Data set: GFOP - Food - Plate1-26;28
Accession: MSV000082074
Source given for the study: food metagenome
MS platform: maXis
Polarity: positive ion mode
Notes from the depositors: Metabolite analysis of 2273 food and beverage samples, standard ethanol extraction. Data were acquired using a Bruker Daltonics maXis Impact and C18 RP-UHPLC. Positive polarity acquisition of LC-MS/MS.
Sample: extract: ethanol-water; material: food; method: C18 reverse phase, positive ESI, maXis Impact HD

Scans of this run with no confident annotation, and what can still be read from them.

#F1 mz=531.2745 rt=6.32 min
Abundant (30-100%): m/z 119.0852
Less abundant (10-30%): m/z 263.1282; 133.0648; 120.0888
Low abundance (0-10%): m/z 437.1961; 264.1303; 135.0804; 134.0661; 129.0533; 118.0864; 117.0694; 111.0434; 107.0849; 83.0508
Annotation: Low-mass fragments fit 135.0804 C9H11O+, 119.0852 C9H11+.

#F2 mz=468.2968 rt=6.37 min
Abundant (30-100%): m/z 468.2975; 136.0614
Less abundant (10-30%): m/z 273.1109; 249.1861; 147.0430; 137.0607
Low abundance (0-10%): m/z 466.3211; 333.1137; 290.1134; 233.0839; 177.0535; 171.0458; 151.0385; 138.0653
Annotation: Best ion formula, uncertain: C26H38N5O3+. Confidence 0.76.
Fragment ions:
m/z 136.0614 C5H6N5+
m/z 147.0430 C7H5N3O+•
m/z 273.1109 C14H15N3O3+•
m/z 468.2975 precursor
Ranked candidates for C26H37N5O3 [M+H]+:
CCCCCCCCCC(CC(=O)CCc1ccc(O)c(OC)c1)n1cnc2c(N)ncnc21, p=0.20
something else, p=0.80

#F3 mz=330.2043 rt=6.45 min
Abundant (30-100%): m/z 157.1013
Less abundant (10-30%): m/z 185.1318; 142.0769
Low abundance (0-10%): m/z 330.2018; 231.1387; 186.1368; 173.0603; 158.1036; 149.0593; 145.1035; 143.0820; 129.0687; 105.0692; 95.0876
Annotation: [M+Na]+ of C18H29NO3; best candidate, uncertain: Dihydrocapsaicin, COc1cc(CNC(=O)CCCCCCC(C)C)ccc1O. This scan alone may not settle the call. Confidence 0.55.
Fragment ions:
m/z 105.0692 C8H9+
m/z 142.0769 C11H10+•
m/z 149.0593 C9H9O2+ (C9H20NNaO lost)
m/z 157.1013 C12H13+ (C6H16NNaO3 lost)
m/z 185.1318 C14H17+ (C4H12NNaO3 lost)
m/z 231.1387 C15H19O2+ (C3H10NNaO lost)
m/z 330.2018 precursor
Ranked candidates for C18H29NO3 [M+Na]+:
Dihydrocapsaicin, COc1cc(CNC(=O)CCCCCCC(C)C)ccc1O, p=0.55
n-vanillyldecanamide, CCCCCCCCCC(=O)NCc1ccc(O)c(OC)c1, p=0.10
N-[(4-hydroxy-3-methoxyphenyl)methyl]-7-methylnonanamide, CCC(C)CCCCCC(=O)NCc1ccc(O)c(OC)c1, p=0.03
something else, p=0.32

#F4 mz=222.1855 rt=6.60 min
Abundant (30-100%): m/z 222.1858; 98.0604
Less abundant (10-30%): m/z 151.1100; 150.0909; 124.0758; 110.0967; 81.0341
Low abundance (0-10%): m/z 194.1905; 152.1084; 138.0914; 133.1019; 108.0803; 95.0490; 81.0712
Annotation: Likely the lipid FA 10:2 amide of pyrrolidine (C14H23NO, [M+H]+). Confidence 0.81.
Fragment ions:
m/z 81.0341 C5H5O+ (C9H19N lost)
m/z 95.0490 C6H7O+ (C8H17N lost)
m/z 98.0604 C5H8NO+ (C9H16 lost)
m/z 108.0803 C7H10N+ (C7H14O lost)
m/z 110.0967 C7H12N+ (C7H12O lost)
m/z 124.0758 C7H10NO+ (C7H14 lost)
m/z 133.1019 C10H13+ (C4H11NO lost)
m/z 138.0914 C8H12NO+ (C6H12 lost)
m/z 150.0909 C9H12NO+ (C5H12 lost)
m/z 194.1905 C13H24N+ (CO lost)
m/z 222.1858 precursor

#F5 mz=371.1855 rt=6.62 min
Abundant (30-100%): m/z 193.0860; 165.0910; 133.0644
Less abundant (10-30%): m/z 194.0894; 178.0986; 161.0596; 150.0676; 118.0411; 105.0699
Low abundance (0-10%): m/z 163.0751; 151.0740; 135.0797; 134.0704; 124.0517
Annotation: [M+H-H2O]+ of C22H28O6; best candidate, uncertain: C=CCc1cc(OC)c(OC(C)C(O)c2ccc(OC)c(OC)c2)c(OC)c1. Confidence 0.56.
Fragment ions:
m/z 105.0699 C8H9+
m/z 118.0411 C8H6O+•
m/z 133.0644 C9H9O+
m/z 135.0797 C9H11O+
m/z 150.0676 C9H10O2+•
m/z 161.0596 C10H9O2+
m/z 163.0751 C10H11O2+
m/z 165.0910 C10H13O2+
m/z 178.0986 C11H14O2+•
m/z 193.0860 C11H13O3+ (C11H14O2 lost)
Ranked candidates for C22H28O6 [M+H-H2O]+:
C=CCc1cc(OC)c(OC(C)C(O)c2ccc(OC)c(OC)c2)c(OC)c1, p=0.56
C=CCc1cc(OC)c(OC(C)C(OC)c2ccc(O)c(OC)c2)c(OC)c1, p=0.11
something else, p=0.33

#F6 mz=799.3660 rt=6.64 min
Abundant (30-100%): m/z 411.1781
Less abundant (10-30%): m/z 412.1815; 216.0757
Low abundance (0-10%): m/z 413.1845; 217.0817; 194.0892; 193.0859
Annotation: Best ion formula, uncertain: C44H56NaO12+. Confidence 0.70.
Fragment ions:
m/z 216.0757 C11H13NaO3+•
m/z 411.1781 C22H28NaO6+

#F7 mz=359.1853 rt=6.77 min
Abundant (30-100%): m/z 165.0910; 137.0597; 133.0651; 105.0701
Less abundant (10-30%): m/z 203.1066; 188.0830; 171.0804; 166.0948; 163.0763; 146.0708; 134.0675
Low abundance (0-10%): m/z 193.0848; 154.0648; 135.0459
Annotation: Best ion formula, uncertain: C21H27O5+. Confidence 0.61.
Fragment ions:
m/z 105.0701 C8H9+
m/z 133.0651 C9H9O+
m/z 137.0597 C8H9O2+
m/z 165.0910 C10H13O2+ (C11H14O3 lost)
m/z 171.0804 C12H11O+ (C9H16O4 lost)
m/z 188.0830 C12H12O2+•
m/z 203.1066 C13H15O2+ (C8H12O3 lost)

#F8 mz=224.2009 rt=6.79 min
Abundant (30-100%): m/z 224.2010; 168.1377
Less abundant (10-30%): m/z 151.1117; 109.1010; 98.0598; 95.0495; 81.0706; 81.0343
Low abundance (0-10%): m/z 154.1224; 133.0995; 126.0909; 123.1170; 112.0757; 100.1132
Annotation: Likely the lipid FA 10:2 amide of isobutylamine (C14H25NO, [M+H]+). Confidence 0.77.
Fragment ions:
m/z 81.0343 C5H5O+ (C9H21N lost)
m/z 81.0706 C6H9+ (C8H17NO lost)
m/z 95.0495 C6H7O+ (C8H19N lost)
m/z 98.0598 C5H8NO+ (C9H18 lost)
m/z 109.1010 C8H13+ (C6H13NO lost)
m/z 112.0757 C6H10NO+ (C8H16 lost)
m/z 123.1170 C9H15+ (C5H11NO lost)
m/z 126.0909 C7H12NO+ (C7H14 lost)
m/z 151.1117 C10H15O+ (C4H11N lost)
m/z 154.1224 C9H16NO+ (C5H10 lost)
m/z 168.1377 C10H18NO+ (C4H8 lost)
m/z 224.2010 precursor

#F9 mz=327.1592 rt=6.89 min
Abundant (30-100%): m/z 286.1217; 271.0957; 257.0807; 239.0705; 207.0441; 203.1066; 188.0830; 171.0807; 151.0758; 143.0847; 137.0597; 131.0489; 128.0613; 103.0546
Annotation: The ion is C20H23O4+. Confidence 1.00.
Fragment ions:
m/z 103.0546 C8H7+
m/z 128.0613 C10H8+•
m/z 131.0489 C9H7O+ (C11H16O3 lost)
m/z 137.0597 C8H9O2+ (C12H14O2 lost)
m/z 143.0847 C11H11+ (C9H12O4 lost)
m/z 151.0758 C9H11O2+ (C11H12O2 lost)
m/z 171.0807 C12H11O+ (C8H12O3 lost)
m/z 188.0830 C12H12O2+•
m/z 203.1066 C13H15O2+ (C7H8O2 lost)
m/z 239.0705 C15H11O3+ (C5H12O lost)
m/z 257.0807 C15H13O4+ (C5H10 lost)
m/z 271.0957 C16H15O4+ (C4H8 lost)

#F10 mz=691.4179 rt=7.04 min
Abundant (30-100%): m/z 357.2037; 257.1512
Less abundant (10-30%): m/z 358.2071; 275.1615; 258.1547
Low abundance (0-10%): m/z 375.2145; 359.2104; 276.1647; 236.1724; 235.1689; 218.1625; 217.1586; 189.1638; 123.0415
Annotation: Best ion formula, uncertain: C40H60NaO8+. Class: Prenol lipids. Confidence 0.82.
Fragment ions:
m/z 123.0415 C5H8NaO2+
m/z 257.1512 C15H22NaO2+
m/z 275.1615 C15H24NaO3+
m/z 357.2037 C20H30NaO4+

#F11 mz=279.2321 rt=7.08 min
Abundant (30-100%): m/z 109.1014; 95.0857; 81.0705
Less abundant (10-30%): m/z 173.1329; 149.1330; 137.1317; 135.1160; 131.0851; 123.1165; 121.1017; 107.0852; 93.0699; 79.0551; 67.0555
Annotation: Likely the lipid FA 18:3 (C18H30O2, [M+H]+). Confidence 0.82.
Fragment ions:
m/z 79.0551 C6H7+
m/z 81.0705 C6H9+ (C12H22O2 lost)
m/z 93.0699 C7H9+ (C11H22O2 lost)
m/z 95.0857 C7H11+ (C11H20O2 lost)
m/z 107.0852 C8H11+ (C10H20O2 lost)
m/z 109.1014 C8H13+ (C10H18O2 lost)
m/z 121.1017 C9H13+ (C9H18O2 lost)
m/z 123.1165 C9H15+ (C9H16O2 lost)
m/z 131.0851 C10H11+ (C8H20O2 lost)
m/z 135.1160 C10H15+ (C8H16O2 lost)
m/z 137.1317 C10H17+ (C8H14O2 lost)
m/z 149.1330 C11H17+ (C7H14O2 lost)

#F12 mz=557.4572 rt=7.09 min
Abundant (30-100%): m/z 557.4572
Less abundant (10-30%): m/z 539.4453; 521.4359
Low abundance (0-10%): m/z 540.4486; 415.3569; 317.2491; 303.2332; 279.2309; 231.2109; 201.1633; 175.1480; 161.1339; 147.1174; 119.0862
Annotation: Best ion formula, uncertain: C36H61O4+. Confidence 0.81.
Fragment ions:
m/z 119.0862 C9H11+
m/z 147.1174 C11H15+
m/z 175.1480 C13H19+
m/z 201.1633 C15H21+
m/z 231.2109 C17H27+
m/z 279.2309 C18H31O2+
m/z 415.3569 C28H47O2+ (C8H14O2 lost)
m/z 521.4359 C36H57O2+ (2 H2O lost)
m/z 539.4453 C36H59O3+ (H2O lost)
m/z 557.4572 precursor

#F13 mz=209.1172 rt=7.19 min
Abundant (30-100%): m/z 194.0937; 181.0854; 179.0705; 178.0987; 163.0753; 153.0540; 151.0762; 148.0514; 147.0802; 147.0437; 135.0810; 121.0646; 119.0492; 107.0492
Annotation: Ion C12H17O3+, likely [M+H]+ of C12H16O3; structure open. Confidence 0.73.
Fragment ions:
m/z 107.0492 C7H7O+ (C5H10O2 lost)
m/z 119.0492 C8H7O+ (C4H10O2 lost)
m/z 121.0646 C8H9O+ (C4H8O2 lost)
m/z 135.0810 C9H11O+ (C3H6O2 lost)
m/z 147.0437 C9H7O2+ (C3H10O lost)
m/z 147.0802 C10H11O+ (C2H6O2 lost)
m/z 148.0514 C9H8O2+•
m/z 151.0762 C9H11O2+ (C3H6O lost)
m/z 153.0540 C8H9O3+ (C4H8 lost)
m/z 163.0753 C10H11O2+ (C2H6O lost)
m/z 178.0987 C11H14O2+•
m/z 179.0705 C10H11O3+ (C2H6 lost)
m/z 181.0854 C10H13O3+ (C2H4 lost)
m/z 194.0937 C11H14O3+•
Ranked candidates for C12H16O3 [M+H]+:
Isoelemicin, CC=Cc1cc(OC)c(OC)c(OC)c1, p=0.42
alpha-Asarone, CC=Cc1cc(OC)c(OC)cc1OC, p=0.17
something else, p=0.41

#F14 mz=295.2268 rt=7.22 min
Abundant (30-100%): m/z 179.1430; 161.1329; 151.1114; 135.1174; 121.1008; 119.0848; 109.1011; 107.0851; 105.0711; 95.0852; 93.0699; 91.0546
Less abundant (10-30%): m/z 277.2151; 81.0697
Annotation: Ion C18H31O3+, likely [M+H]+ of C18H30O3; structure open. Confidence 0.82.
Fragment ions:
m/z 81.0697 C6H9+
m/z 91.0546 C7H7+
m/z 93.0699 C7H9+
m/z 95.0852 C7H11+
m/z 107.0851 C8H11+ (C10H20O3 lost)
m/z 109.1011 C8H13+ (C10H18O3 lost)
m/z 119.0848 C9H11+ (C9H20O3 lost)
m/z 121.1008 C9H13+ (C9H18O3 lost)
m/z 135.1174 C10H15+ (C8H16O3 lost)
m/z 151.1114 C10H15O+ (C8H16O2 lost)
m/z 161.1329 C12H17+ (C6H14O3 lost)
m/z 179.1430 C12H19O+ (C6H12O2 lost)
m/z 277.2151 C18H29O2+ (H2O lost)

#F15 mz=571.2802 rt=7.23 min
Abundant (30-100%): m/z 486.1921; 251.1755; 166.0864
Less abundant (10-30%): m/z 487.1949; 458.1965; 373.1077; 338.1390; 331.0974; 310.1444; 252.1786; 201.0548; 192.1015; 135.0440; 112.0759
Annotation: Ion C34H39N2O6+, likely [M+H]+ of C34H38N2O6; structure open. Class: Benzodioxoles. Confidence 0.95.
Fragment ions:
m/z 112.0759 C6H10NO+
m/z 135.0440 C8H7O2+
m/z 166.0864 C9H12NO2+
m/z 192.1015 C11H14NO2+
m/z 201.0548 C12H9O3+
m/z 251.1755 C14H23N2O2+
m/z 310.1444 C19H20NO3+
m/z 331.0974 C21H15O4+
m/z 338.1390 C20H20NO4+
m/z 373.1077 C23H17O5+ (C11H22N2O lost)
m/z 458.1965 C28H28NO5+ (C6H11NO lost)
m/z 486.1921 C29H28NO6+ (C5H11N lost)
Ranked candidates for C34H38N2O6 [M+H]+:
O=C(C1C(C=Cc2ccc3c(c2)OCO3)C(C=Cc2ccc3c(c2)OCO3)C1C(=O)N1CCCCC1)N1CCCCC1, p=0.18
O=C(C1C(C=CC=Cc2ccc3c(c2)OCO3)C(c2ccc3c(c2)OCO3)C1C(=O)N1CCCCC1)N1CCCCC1 (in silico), p=0.05
something else, p=0.77

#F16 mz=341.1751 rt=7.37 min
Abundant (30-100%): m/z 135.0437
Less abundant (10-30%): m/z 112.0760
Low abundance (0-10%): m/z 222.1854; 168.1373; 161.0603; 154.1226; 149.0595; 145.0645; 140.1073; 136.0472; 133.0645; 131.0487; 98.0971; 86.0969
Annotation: Ion C21H25O4+, likely [M+H]+ of C21H24O4; structure open. Confidence 0.81.
Fragment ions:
m/z 135.0437 C8H7O2+

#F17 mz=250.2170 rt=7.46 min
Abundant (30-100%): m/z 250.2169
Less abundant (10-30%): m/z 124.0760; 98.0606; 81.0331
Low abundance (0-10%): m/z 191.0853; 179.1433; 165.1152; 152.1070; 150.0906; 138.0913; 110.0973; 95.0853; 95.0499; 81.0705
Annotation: Tentatively the lipid FA 12:2 amide of pyrrolidine (C16H27NO, [M+H]+). Confidence 0.67.
Fragment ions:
m/z 81.0331 C5H5O+ (C11H23N lost)
m/z 81.0705 C6H9+ (C10H19NO lost)
m/z 95.0499 C6H7O+ (C10H21N lost)
m/z 95.0853 C7H11+ (C9H17NO lost)
m/z 98.0606 C5H8NO+ (C11H20 lost)
m/z 110.0973 C7H12N+ (C9H16O lost)
m/z 124.0760 C7H10NO+ (C9H18 lost)
m/z 138.0913 C8H12NO+ (C8H16 lost)
m/z 150.0906 C9H12NO+ (C7H16 lost)
m/z 152.1070 C9H14NO+ (C7H14 lost)
m/z 165.1152 C10H15NO+•
m/z 179.1433 C12H19O+ (C4H9N lost)
m/z 250.2169 precursor

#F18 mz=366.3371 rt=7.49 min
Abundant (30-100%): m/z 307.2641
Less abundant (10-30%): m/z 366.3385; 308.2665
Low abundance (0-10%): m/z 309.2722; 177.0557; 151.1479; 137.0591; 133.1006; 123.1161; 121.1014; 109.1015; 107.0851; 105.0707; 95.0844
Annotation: Ion C23H44NO2+, likely [M]+ of C23H44NO2; structure open. Confidence 0.89.
Fragment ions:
m/z 109.1015 C8H13+
m/z 307.2641 C20H35O2+ (C3H9N lost)
m/z 366.3385 precursor

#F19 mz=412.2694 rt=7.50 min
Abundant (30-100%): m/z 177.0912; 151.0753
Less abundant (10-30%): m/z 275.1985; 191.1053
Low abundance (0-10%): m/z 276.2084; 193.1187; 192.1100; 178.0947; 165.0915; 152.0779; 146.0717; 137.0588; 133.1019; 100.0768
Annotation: Tentatively CCCCCC(CC(CCc1ccc(OC)c(OC)c1)OC(C)=O)OC(C)=O or a related isomer (C22H34O6, [M+NH4]+). Another ion of the same compound would help confirm this. Confidence 0.54.
Fragment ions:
m/z 137.0588 C8H9O2+
m/z 151.0753 C9H11O2+
m/z 177.0912 C11H13O2+

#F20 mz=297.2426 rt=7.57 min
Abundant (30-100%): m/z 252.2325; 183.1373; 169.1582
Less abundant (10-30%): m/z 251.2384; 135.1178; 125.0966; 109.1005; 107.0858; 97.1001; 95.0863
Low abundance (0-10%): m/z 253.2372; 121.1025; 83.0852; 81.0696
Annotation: Ion C18H33O3+, likely [M+H]+ of C18H32O3; structure open. Confidence 0.75.
Fragment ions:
m/z 81.0696 C6H9+
m/z 83.0852 C6H11+
m/z 95.0863 C7H11+
m/z 107.0858 C8H11+ (C10H22O3 lost)
m/z 109.1005 C8H13+ (C10H20O3 lost)
m/z 125.0966 C8H13O+ (C10H20O2 lost)
m/z 169.1582 C11H21O+ (C7H12O2 lost)
m/z 183.1373 C11H19O2+ (C7H14O lost)

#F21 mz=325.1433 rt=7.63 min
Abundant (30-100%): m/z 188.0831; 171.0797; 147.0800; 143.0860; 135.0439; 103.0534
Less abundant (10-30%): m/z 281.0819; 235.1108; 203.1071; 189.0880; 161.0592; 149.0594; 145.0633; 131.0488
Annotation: [M+H]+ of C20H20O4; best candidate, uncertain: Licarin, CC=Cc1cc(OC)c2c(c1)C(C)C(c1ccc3c(c1)OCO3)O2. Confidence 0.55.
Fragment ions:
m/z 103.0534 C8H7+
m/z 131.0488 C9H7O+ (C11H14O3 lost)
m/z 135.0439 C8H7O2+ (C12H14O2 lost)
m/z 143.0860 C11H11+ (C9H10O4 lost)
m/z 147.0800 C10H11O+ (C10H10O3 lost)
m/z 149.0594 C9H9O2+ (C11H12O2 lost)
m/z 161.0592 C10H9O2+ (C10H12O2 lost)
m/z 171.0797 C12H11O+ (C8H10O3 lost)
m/z 188.0831 C12H12O2+•
m/z 203.1071 C13H15O2+ (C7H6O2 lost)
m/z 235.1108 C17H15O+ (C3H6O3 lost)
Ranked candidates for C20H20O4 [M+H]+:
Licarin, CC=Cc1cc(OC)c2c(c1)C(C)C(c1ccc3c(c1)OCO3)O2, p=0.55
CC=Cc1cc(OC)c2c(c1)C(C)C(c1ccc3cc1OCO3)O2, p=0.03
something else, p=0.42

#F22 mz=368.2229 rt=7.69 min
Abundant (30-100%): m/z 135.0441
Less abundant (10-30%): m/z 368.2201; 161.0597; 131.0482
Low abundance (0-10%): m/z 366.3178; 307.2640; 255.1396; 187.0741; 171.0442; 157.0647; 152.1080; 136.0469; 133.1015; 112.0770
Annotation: The ion is C23H30NO3+. Class: Benzodioxoles. This scan alone may not settle the call. Confidence 0.90.
Fragment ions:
m/z 131.0482 C9H7O+
m/z 133.1015 C10H13+
m/z 135.0441 C8H7O2+
m/z 161.0597 C10H9O2+
m/z 171.0442 C11H7O2+ (C12H23NO lost)
m/z 368.2201 precursor

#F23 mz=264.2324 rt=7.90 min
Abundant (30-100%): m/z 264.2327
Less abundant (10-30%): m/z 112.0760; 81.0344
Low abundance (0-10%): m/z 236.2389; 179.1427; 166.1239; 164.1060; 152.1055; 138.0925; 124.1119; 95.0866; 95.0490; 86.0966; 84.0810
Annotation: Tentatively the lipid FA 12:2 amide of piperidine (C17H29NO, [M+H]+). This scan alone may not settle the call. Confidence 0.57.
Fragment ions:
m/z 81.0344 C5H5O+ (C12H25N lost)
m/z 84.0810 C5H10N+ (C12H20O lost)
m/z 86.0966 C5H12N+ (C12H18O lost)
m/z 95.0490 C6H7O+ (C11H23N lost)
m/z 112.0760 C6H10NO+ (C11H20 lost)
m/z 124.1119 C8H14N+ (C9H16O lost)
m/z 164.1060 C10H14NO+ (C7H16 lost)
m/z 179.1427 C12H19O+ (C5H11N lost)
m/z 264.2327 precursor

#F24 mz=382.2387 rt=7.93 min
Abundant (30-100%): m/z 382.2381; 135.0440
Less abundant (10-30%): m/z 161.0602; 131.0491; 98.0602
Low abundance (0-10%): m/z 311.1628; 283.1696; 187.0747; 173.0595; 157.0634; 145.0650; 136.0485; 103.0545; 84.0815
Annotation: Tentatively O=C(C=CC=CCCCCCCC=Cc1ccc2c(c1)OCO2)N1CCCC1 or a related isomer (C24H31NO3, [M+H]+). Class: Benzodioxoles. Confidence 0.60.
Fragment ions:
m/z 98.0602 C5H8NO+
m/z 131.0491 C9H7O+
m/z 135.0440 C8H7O2+
m/z 161.0602 C10H9O2+
m/z 173.0595 C11H9O2+
m/z 187.0747 C12H11O2+ (C12H21NO lost)
m/z 283.1696 C19H23O2+ (C5H9NO lost)
m/z 382.2381 precursor
Ranked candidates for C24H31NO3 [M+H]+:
O=C(C=CC=CCCCCCCC=Cc1ccc2c(c1)OCO2)N1CCCC1, p=0.60
CC(C)CNC(=O)C=CC=CCCCCC=CC=Cc1ccc2c(c1)OCO2 (in silico), p=0.03
something else, p=0.37

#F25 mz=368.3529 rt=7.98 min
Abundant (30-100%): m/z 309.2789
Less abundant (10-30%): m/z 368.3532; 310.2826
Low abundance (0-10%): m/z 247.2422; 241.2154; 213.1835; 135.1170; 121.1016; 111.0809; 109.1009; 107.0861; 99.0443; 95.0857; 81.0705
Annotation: Ion C23H46NO2+, likely [M]+ of C23H46NO2; structure open. Confidence 0.76.
Fragment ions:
m/z 81.0705 C6H9+
m/z 95.0857 C7H11+
m/z 99.0443 C5H7O2+
m/z 109.1009 C8H13+
m/z 111.0809 C7H11O+
m/z 121.1016 C9H13+
m/z 135.1170 C10H15+
m/z 241.2154 C15H29O2+ (C8H17N lost)
m/z 309.2789 C20H37O2+ (C3H9N lost)
m/z 368.3532 precursor

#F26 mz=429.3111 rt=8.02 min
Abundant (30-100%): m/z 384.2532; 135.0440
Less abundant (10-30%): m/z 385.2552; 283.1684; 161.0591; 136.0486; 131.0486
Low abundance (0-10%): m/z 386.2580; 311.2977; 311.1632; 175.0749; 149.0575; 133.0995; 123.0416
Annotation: Best ion formula, uncertain: C26H41N2O3+. Confidence 0.54.
Fragment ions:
m/z 131.0486 C9H7O+
m/z 135.0440 C8H7O2+
m/z 161.0591 C10H9O2+
m/z 175.0749 C11H11O2+
m/z 283.1684 C19H23O2+ (C7H18N2O lost)
m/z 384.2532 C24H34NO3+ (C2H7N lost)

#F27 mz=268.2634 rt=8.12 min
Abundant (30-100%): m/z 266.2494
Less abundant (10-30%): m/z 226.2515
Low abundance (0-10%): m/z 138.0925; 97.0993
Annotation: The ion is C17H34NO+. This scan alone may not settle the call.

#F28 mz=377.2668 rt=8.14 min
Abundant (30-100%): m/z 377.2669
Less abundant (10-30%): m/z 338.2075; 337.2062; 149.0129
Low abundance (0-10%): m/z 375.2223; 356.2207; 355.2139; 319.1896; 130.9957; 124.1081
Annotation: Best ion formula, uncertain: C21H38NaO4+. This scan alone may not settle the call.

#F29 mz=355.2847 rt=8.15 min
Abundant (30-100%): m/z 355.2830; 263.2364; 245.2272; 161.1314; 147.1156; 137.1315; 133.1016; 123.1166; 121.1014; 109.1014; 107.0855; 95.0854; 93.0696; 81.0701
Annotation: Ion C21H39O4+, likely [M+H]+ of C21H38O4; structure open. Confidence 0.95.
Fragment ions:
m/z 81.0701 C6H9+
m/z 93.0696 C7H9+
m/z 95.0854 C7H11+
m/z 107.0855 C8H11+
m/z 109.1014 C8H13+
m/z 121.1014 C9H13+
m/z 123.1166 C9H15+
m/z 133.1016 C10H13+
m/z 137.1315 C10H17+
m/z 161.1314 C12H17+ (C9H22O4 lost)
m/z 245.2272 C18H29+ (C3H10O4 lost)
m/z 263.2364 C18H31O+ (C3H8O3 lost)
m/z 355.2830 precursor
